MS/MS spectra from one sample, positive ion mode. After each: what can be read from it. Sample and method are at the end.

{"title": 1, "parent_mz": 271.2091, "z": "1+", "data": [[271.2093,999,"C16H31OS+ precursor"],[95.0856,126,"C7H11+"],[109.1013,113,"C8H13+"],[81.0701,84,"C6H9+"],[83.0857,74,"C6H11+"],[123.1169,74,"C9H15+"],[97.1012,68,"C7H13+"],[111.1169,59,"C8H15+"],[137.1325,52,"C10H17+"],[77.0058,49,"C2H5OS+"],[133.0682,39,"C6H13OS+"],[151.1483,32,"C11H19+"],[119.0526,28,"C5H11OS+"],[221.2266,27,"C16H29+ loss of H2OS"],[91.0213,25,"C3H7OS+"],[105.0369,24,"C4H9OS+"],[125.1326,24,"C9H17+"],[165.1639,23,"C12H21+"],[147.0838,22,"C7H15OS+"],[85.1013,12,"C6H13+"],[107.0856,11,"C8H11+"],[173.1324,11],[189.1282,10],[93.0700,10,"C7H9+"],[135.1168,10,"C10H15+"],[115.0576,9,"C6H11S+"],[129.0732,9,"C7H13S+"],[149.1326,9,"C11H17+"]]}
Annotation: C16H31OS+; most likely C16H30OS as [M+H]+. No structure assigned. Confidence 0.88. Retention 10.4 min.

{"title": 2, "parent_mz": 410.3478, "z": "1+", "data": [[89.0598,999],[85.1013,424,"C6H13+"],[229.2164,185],[393.3214,139,"C21H45O6+ loss of NH3"],[133.0860,131],[131.1068,88,"C7H15O2+"],[177.1123,82],[87.0442,65,"C4H7O2+"],[83.0857,61,"C6H11+"],[195.1228,51,"C8H19O5+"],[117.0911,46,"C6H13O2+"],[147.1017,41,"C7H15O3+"]]}
Annotation: Tentatively 2-[2-[2-[2-(2-undecoxyethoxy)ethoxy]ethoxy]ethoxy]ethanol, CCCCCCCCCCCOCCOCCOCCOCCOCCO or a related isomer (C21H44O6, [M+NH4]+). Confidence 0.51. Retention 10.6 min.

{"title": 3, "parent_mz": 271.2091, "z": "1+", "data": [[271.2090,999,"C16H31OS+ precursor"],[95.0856,150,"C7H11+"],[109.1013,122,"C8H13+"],[81.0701,107,"C6H9+"],[83.0857,86,"C6H11+"],[123.1169,74,"C9H15+"],[97.1013,63,"C7H13+"],[77.0059,53,"C2H5OS+"],[111.1169,46,"C8H15+"],[137.1326,42,"C10H17+"],[221.2265,38,"C16H29+ loss of H2OS"],[151.1483,28,"C11H19+"],[147.0839,28,"C7H15OS+"],[161.0995,25,"C8H17OS+"],[91.0213,24,"C3H7OS+"],[133.0682,23,"C6H13OS+"],[125.1326,19,"C9H17+"],[165.1640,19,"C12H21+"],[133.1012,19,"C10H13+"],[119.0527,19,"C5H11OS+"],[105.0370,17,"C4H9OS+"],[87.0264,16,"C4H7S+"],[121.1013,14,"C9H13+"],[107.0855,14,"C8H11+"],[135.1169,13,"C10H15+"],[93.0700,13,"C7H9+"],[85.1013,11,"C6H13+"],[79.0544,10,"C6H7+"]]}
Annotation: C16H31OS+; most likely C16H30OS as [M+H]+. No structure assigned. Confidence 0.88. Retention 10.7 min.

{"title": 4, "parent_mz": 350.3266, "data": [[309.2252,999],[89.0598,586],[227.2005,584],[85.1013,386,"C6H13+"],[107.0704,265,"C4H11O3+"],[305.1903,227],[151.0965,222,"C6H15O4+"],[165.1123,209,"C7H17O4+"],[273.1852,198],[95.0856,179,"C7H11+"],[305.2710,178],[333.2791,165],[81.0701,157,"C6H9+"],[109.1012,154,"C8H13+"],[133.0862,151],[121.1012,134,"C9H13+"],[83.0857,108,"C6H11+"],[119.0857,107,"C9H11+"],[93.0699,100,"C7H9+"],[107.0855,100,"C8H11+"],[133.1014,99,"C10H13+"],[301.1798,93],[135.1167,83,"C10H15+"],[90.0633,81],[149.1325,79,"C11H17+"],[97.1012,75,"C7H13+"],[123.1172,74,"C9H15+"],[157.1017,71]]}
Annotation: Best ion formula, uncertain: C19H44NO4+. Confidence 0.65. Retention 10.7 min.

{"title": 5, "parent_mz": 424.3635, "z": "1+", "data": [[89.0598,999],[133.0860,737],[239.1490,434,"C10H23O6+"],[407.3371,402,"C22H47O6+ loss of NH3"],[85.1013,310,"C6H13+"],[177.1123,127],[117.0547,123,"C5H9O3+"],[151.0967,64,"C6H15O4+"],[111.1169,62,"C8H15+"],[97.1012,59,"C7H13+"],[83.0857,52,"C6H11+"],[195.1230,47,"C8H19O5+"],[149.0234,43]]}
Annotation: Likely Laureth-5, CCCCCCCCCCCCOCCOCCOCCOCCOCCO or a close isomer (C22H46O6, [M+NH4]+). Likely class: Organooxygen compounds. Confidence 0.81. Retention 10.7 min.
Chance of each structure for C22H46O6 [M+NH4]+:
  Laureth-5, CCCCCCCCCCCCOCCOCCOCCOCCOCCO (0.81)
  none of these (0.19)

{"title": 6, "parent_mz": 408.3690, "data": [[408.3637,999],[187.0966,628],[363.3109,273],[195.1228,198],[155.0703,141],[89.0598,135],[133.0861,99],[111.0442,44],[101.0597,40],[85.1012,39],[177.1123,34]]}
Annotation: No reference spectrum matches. No formula scored well. Precursor loses C2H7N to 363.3109. Low-mass fragments fit 155.0703 C8H11O3+, 133.0861 C6H13O3+, 111.0442 C6H7O2+, 101.0597 C5H9O2+, 89.0598 C4H9O2+, 85.1012 C6H13+. Commonly read as 133.0861 (polyethylene glycol unit), 89.0598 (polyethylene glycol unit), though other structures fit. Retention 10.7 min.

{"title": 7, "parent_mz": 363.3105, "data": [[89.0598,999],[133.0860,443],[195.1228,428,"C8H19O5+"],[85.1013,344,"C6H13+"],[263.1642,279],[83.0857,100,"C6H11+"],[177.1121,89],[151.0966,74,"C6H15O4+"],[207.1015,67],[151.1116,65,"C10H15O+"],[133.1009,64,"C10H13+"],[97.1013,59,"C7H13+"],[107.0704,57,"C4H11O3+"],[322.2286,57],[95.0857,56,"C7H11+"],[111.1171,54,"C8H15+"],[81.0701,54,"C6H9+"],[109.1016,53,"C8H13+"],[121.1013,52,"C9H13+"],[159.1168,51,"C12H15+"],[137.0964,45,"C9H13O+"],[107.0853,44,"C8H11+"],[93.0699,43,"C7H9+"],[119.0856,43,"C9H11+"],[331.2640,42]]}
Annotation: Tentatively 3,6,9,12-Tetraoxatetracosan-1-ol, CCCCCCCCCCCCOCCOCCOCCOCCO or a related isomer (C20H42O5, [M+H]+). Likely class: Organooxygen compounds. Confidence 0.57. Retention 10.8 min.
Chance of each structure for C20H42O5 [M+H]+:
  3,6,9,12-Tetraoxatetracosan-1-ol, CCCCCCCCCCCCOCCOCCOCCOCCO (0.30)
  2-[2-[2-[2-(3-methylundecoxy)ethoxy]ethoxy]ethoxy]ethanol, CCCCCCCCC(C)CCOCCOCCOCCOCCO (0.03)
  none of these (0.67)

{"title": 8, "parent_mz": 378.2852, "z": "1+", "data": [[187.0966,999,"C9H15O4+"],[217.1073,784],[111.0441,462,"C6H7O2+"],[155.0704,372,"C8H11O3+"],[143.0704,323,"C7H11O3+"],[161.0810,294,"C7H13O4+"],[115.0754,246,"C6H11O2+"],[173.0810,211,"C8H13O4+"],[129.0547,166,"C6H9O3+"],[249.1334,133,"C11H21O6+"],[83.0493,75,"C5H7O+"],[129.0183,72,"C5H5O4+"],[89.0598,70,"C4H9O2+"],[333.2246,59],[97.0650,43,"C6H9O+"]]}
Annotation: Best ion formula, uncertain: C19H40NO6+. Confidence 0.57. Retention 10.8 min.

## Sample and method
Source given for the study: environmental samples
Instrument: Q Exactive
Study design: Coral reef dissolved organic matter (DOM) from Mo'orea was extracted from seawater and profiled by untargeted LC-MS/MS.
Method: Q Exactive LC-MS/MS, PPL extract
Setting: coral reef, Mo'orea
Material: seawater DOM (PPL extract)
Project: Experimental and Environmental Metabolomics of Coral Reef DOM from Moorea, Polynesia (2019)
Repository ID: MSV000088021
